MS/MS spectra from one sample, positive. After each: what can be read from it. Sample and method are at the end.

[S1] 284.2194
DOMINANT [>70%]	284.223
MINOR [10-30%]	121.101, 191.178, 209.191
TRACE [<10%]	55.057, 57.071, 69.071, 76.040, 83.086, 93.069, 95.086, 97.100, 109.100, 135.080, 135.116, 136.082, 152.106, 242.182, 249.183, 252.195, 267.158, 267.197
Precursor loses H2O + NH3 to 249.183. Small ions: 97.100 C7H13+, 83.086 C6H11+, 76.040 C2H6NO2+, 69.071 C5H9+. RT 38 s.

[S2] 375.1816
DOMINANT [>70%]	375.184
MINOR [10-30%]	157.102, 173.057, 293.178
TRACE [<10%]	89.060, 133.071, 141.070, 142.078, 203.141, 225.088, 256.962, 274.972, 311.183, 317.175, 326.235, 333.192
Small ions: 157.102 C12H13+, 141.070 C11H9+, 89.060 C4H9O2+. RT 97 s.

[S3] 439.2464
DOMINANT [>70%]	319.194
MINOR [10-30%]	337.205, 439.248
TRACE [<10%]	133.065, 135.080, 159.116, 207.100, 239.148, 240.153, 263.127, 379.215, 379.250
Tentative formulas, best first: C19H39N2O7S+ (95% of fragment height). RT 118 s.

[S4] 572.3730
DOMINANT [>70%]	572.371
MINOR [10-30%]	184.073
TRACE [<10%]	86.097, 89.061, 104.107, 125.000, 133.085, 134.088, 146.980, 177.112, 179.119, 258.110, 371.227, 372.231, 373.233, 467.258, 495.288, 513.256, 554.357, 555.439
C30H55NO7P+; most likely C30H54NO7P as [M+H]+. No structure assigned. Likely class: Glycerophospholipids. Estimated probability 0.81. RT 115 s.
Assigned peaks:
104.107 = C5H14NO+
184.073 = C5H15NO4P+
372.231 = C19H35NO4P+
373.233 = C16H38O7P+
554.357 = C30H53NO6P+ (loss of H2O)
572.371 = C30H55NO7P+ precursor

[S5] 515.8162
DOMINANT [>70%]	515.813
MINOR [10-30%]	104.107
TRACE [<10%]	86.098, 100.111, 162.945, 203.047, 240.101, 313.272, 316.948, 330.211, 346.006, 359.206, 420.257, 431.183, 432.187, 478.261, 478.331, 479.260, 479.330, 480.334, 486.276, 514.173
Small ions: 104.107 C5H14NO+, 100.111 C6H14N+, 86.098 C5H12N+. Possible markers: 104.107 (choline). RT 102 s.

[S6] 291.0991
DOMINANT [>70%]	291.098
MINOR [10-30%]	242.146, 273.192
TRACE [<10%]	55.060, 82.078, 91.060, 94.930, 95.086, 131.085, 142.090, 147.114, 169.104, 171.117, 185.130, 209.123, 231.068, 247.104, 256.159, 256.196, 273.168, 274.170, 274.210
Composition C14H20KO4+; not identified further. This ion alone may not settle the call. RT 30 s.

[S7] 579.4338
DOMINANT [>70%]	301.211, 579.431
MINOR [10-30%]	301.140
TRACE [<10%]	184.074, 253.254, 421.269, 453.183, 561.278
Tentative formulas, best first: C33H59N2O6+ (87% of fragment height). RT 138 s.

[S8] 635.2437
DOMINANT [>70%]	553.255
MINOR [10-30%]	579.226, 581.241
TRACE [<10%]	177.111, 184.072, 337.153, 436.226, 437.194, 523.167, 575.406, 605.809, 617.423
Tentative formulas, best first: C33H40NaO11+ (80% of fragment height). RT 157 s.

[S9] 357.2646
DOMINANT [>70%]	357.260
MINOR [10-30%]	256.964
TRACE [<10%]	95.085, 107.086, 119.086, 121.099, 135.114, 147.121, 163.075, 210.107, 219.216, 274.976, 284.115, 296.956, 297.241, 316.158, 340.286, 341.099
Small ions: 119.086 C9H11+, 107.086 C8H11+, 95.085 C7H11+. RT 71 s.

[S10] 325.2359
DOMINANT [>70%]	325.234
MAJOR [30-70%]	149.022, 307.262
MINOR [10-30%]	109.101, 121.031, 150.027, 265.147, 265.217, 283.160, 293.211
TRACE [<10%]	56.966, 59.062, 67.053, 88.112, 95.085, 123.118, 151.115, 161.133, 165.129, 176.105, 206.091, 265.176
Precursor loses CH4O to 293.211, C2H4O2 to 265.217. Small ions: 161.133 C12H17+, 95.085 C7H11+, 88.112 C5H14N+. RT 71 s.

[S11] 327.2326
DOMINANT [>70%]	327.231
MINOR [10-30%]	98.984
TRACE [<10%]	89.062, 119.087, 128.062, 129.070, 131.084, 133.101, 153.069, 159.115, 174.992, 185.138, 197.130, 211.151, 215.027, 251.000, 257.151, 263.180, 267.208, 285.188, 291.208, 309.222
Tentative composition C22H31O2+. RT 124 s.

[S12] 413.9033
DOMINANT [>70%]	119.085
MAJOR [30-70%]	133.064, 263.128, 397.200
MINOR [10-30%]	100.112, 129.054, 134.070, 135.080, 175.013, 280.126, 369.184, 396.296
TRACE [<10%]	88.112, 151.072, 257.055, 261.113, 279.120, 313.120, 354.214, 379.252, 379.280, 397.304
Small ions: 119.085 C9H11+, 100.112 C6H14N+, 88.112 C5H14N+. RT 46 s.

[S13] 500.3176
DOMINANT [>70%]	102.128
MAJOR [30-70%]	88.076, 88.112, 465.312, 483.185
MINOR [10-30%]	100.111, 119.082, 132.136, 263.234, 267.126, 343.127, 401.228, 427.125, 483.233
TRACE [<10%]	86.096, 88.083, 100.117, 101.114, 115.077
Small ions: 102.128 C6H16N+, 100.111 C6H14N+, 88.112 C5H14N+, 88.076 C4H10NO+. RT 57 s.

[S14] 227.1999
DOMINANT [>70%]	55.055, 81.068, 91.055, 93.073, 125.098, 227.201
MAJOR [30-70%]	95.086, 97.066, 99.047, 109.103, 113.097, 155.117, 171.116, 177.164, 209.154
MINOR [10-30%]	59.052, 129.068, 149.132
Tentative composition C14H27O2+. RT 66 s.

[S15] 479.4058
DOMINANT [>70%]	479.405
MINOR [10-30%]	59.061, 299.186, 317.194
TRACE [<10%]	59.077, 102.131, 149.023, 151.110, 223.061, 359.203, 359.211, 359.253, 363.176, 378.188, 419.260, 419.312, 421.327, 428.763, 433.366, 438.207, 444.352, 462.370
Composition C25H55N2O6+; not identified further. This ion alone may not settle the call. RT 130 s.

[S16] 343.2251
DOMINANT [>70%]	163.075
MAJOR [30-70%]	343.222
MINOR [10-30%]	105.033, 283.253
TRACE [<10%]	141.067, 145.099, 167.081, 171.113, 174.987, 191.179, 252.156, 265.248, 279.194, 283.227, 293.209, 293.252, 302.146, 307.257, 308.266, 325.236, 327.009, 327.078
Tentative formulas, best first: C22H31O3+ (44% of fragment height); C20H32NaO3+ (50% of fragment height). If C22H31O3+: peaks explained: 279.194 C17H27O3+, 163.075 C10H11O2+, 105.033 C7H5O+. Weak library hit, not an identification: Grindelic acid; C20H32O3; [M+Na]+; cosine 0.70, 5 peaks. RT 66 s.

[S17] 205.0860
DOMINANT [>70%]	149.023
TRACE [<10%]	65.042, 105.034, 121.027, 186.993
C12H13O3+; most likely C12H12O3 as [M+H]+. No structure assigned. Estimated probability 0.77. RT 132 s.
Assigned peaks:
121.027 = C7H5O2+ (loss of C5H8O)
149.023 = C8H5O3+ (loss of C4H8)

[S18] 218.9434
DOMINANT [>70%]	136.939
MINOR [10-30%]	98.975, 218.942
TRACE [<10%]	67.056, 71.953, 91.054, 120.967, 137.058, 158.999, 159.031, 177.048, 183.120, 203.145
Likely inorganic or metal-containing ion. Estimated probability 0.80. RT 30 s.

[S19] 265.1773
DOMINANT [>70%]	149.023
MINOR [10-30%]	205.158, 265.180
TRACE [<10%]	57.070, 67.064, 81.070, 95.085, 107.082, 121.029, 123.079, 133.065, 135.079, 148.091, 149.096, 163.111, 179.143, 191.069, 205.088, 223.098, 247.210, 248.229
Tentative composition C16H25O3+. This spectrum alone may not be enough to confirm it. Much of the strong signal is not assigned to this ion. RT 63 s.

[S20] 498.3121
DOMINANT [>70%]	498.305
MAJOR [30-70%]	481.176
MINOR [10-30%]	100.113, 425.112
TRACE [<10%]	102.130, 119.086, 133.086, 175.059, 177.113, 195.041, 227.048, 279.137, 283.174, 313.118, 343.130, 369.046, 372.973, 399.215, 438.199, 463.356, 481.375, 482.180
Small ions: 119.086 C9H11+, 100.113 C6H14N+. RT 62 s.

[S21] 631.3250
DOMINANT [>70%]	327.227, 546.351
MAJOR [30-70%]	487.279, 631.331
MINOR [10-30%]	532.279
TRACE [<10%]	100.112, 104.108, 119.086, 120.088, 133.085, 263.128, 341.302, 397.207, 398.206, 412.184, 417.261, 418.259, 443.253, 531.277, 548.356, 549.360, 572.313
Small ions: 119.086 C9H11+, 100.112 C6H14N+. RT 144 s.

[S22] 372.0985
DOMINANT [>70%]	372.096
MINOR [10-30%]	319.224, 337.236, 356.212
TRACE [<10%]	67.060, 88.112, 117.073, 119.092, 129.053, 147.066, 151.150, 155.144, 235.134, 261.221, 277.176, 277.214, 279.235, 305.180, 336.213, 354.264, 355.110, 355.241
Small ions: 155.144 C10H19O+, 88.112 C5H14N+. RT 31 s.

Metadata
Sample origin: Ovis aries
Sample metadata: dose: low; treatment: gestational BPA; material: plasma
Study: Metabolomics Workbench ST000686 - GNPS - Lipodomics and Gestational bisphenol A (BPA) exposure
Keywords: Metabolomics Workbench, ST000686, MS analysis
MassIVE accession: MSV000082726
